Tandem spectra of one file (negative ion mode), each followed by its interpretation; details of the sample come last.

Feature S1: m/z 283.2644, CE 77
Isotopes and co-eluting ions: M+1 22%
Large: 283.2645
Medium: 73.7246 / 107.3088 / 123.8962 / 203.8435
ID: Ion formula probably C18H35O2-. This scan alone may not settle the call. It comes off at 19.5 min.

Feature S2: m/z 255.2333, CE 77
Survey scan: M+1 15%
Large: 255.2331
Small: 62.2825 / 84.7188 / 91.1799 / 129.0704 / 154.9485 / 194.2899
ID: The ion is C16H31O2-. This scan alone may not settle the call. It comes off at 19.5 min.

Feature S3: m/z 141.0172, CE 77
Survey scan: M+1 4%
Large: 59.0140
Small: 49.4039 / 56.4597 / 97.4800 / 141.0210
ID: Ion formula probably C4H6NaO4-. This ion alone may not settle the call. It comes off at 19.6 min.

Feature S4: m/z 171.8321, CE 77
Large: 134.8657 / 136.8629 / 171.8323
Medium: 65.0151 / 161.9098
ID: Likely inorganic or metal-containing ion. This scan alone may not settle the call. The spectrum may be mixed. It comes off at 19.6 min.

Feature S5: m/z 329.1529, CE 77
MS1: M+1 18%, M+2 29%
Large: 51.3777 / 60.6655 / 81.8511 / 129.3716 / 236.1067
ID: The ion is C17H26ClO4-. This ion alone may not settle the call. Some main peaks are unassigned, so the spectrum may be mixed. It comes off at 19.6 min.

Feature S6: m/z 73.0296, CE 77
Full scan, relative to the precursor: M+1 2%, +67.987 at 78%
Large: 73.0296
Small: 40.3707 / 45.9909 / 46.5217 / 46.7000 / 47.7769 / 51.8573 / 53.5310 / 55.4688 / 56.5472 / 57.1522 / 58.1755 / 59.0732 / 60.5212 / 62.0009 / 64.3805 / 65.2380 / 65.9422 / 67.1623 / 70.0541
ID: Ion formula probably C3H5O2-. It comes off at 19.6 min.

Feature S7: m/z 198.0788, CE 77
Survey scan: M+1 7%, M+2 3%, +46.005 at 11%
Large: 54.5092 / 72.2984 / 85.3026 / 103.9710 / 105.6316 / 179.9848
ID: The ion is C10H8N5-. This scan alone may not settle the call. Some main peaks are unassigned, so the spectrum may be mixed. It comes off at 19.6 min.

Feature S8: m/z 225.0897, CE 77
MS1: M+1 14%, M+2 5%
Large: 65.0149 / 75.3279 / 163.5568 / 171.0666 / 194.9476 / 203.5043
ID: Ion formula probably C11H9N6-. This scan alone may not settle the call. Some main peaks are unassigned, so the spectrum may be mixed. It comes off at 19.6 min.

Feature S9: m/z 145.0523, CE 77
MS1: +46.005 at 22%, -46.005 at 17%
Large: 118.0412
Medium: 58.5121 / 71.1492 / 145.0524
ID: Precursor loses HCN to 118.0412. The ion is C7H5N4-. This scan alone may not settle the call. It comes off at 19.6 min.

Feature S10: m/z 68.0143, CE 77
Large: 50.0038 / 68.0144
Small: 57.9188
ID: Precursor loses H2O to 50.0038. Ion C3H2NO-, likely [M-H]- of C3H3NO; structure open. This scan alone may not settle the call. It comes off at 19.6 min.

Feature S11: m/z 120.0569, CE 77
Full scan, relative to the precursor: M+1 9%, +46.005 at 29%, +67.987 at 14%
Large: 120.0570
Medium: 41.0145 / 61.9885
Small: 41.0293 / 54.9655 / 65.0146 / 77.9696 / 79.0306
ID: Peaks explained: 79.0306 C4H3N2-, 65.0146 C3HN2-. The ion is C6H6N3-. It comes off at 19.6 min.

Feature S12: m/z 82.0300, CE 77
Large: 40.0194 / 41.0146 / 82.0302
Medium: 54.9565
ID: Precursor loses C2H2O to 40.0194. Ion formula probably C4H4NO-. This scan alone may not settle the call. The spectrum may be mixed. It comes off at 19.6 min.

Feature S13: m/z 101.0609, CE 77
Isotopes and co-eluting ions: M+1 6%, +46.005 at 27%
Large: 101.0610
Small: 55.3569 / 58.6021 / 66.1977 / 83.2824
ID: The ion is C5H9O2-. This scan alone may not settle the call. It comes off at 19.6 min.

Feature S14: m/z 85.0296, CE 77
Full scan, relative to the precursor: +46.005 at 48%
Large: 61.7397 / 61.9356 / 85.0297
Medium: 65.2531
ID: The ion is C4H5O2-. This scan alone may not settle the call. It comes off at 19.6 min.

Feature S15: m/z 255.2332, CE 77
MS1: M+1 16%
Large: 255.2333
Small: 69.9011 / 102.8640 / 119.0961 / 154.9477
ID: The ion is C16H31O2-. It comes off at 19.6 min.

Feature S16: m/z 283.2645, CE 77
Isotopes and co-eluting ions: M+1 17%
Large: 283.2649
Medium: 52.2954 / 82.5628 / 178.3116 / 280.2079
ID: The ion is C18H35O2-. This scan alone may not settle the call. It comes off at 19.6 min.

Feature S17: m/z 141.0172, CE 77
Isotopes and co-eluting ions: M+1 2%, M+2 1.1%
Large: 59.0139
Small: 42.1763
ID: Ion formula probably C4H6NaO4-. This ion alone may not settle the call. It comes off at 19.6 min.

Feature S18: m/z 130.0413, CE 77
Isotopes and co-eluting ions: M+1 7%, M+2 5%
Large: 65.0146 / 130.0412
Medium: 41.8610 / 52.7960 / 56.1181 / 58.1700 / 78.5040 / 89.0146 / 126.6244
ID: Ion C7H4N3-, likely [M-H]- of C7H5N3; structure open. It comes off at 19.6 min.
Chance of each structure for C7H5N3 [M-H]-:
  2-methylprop-1-ene-1,1,3-tricarbonitrile, CC(CC#N)=C(C#N)C#N (0.15)
  2-(1,3-dihydropyrrol-2-ylidene)propanedinitrile, N#CC(C#N)=C1CC=CN1 (0.04)
  Cc1[nH]c(C#N)cc1C#N (in silico) (0.03)
  (4-iminocyclohexa-2,5-dien-1-ylidene)cyanamide, N#CN=C1C=CC(=N)C=C1 (0.03)
  something else (0.75)

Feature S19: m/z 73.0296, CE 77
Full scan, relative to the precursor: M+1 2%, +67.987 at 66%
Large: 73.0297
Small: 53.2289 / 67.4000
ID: The ion is C3H5O2-. This scan alone may not settle the call. It comes off at 19.6 min.

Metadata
Species: Escherichia coli
MS platform: Thermo Orbitrap Exploris 240
Strain: clinical isolate
Dose: 4x MIC
Time: 0 h
Material: bacterial cell pellet
Title: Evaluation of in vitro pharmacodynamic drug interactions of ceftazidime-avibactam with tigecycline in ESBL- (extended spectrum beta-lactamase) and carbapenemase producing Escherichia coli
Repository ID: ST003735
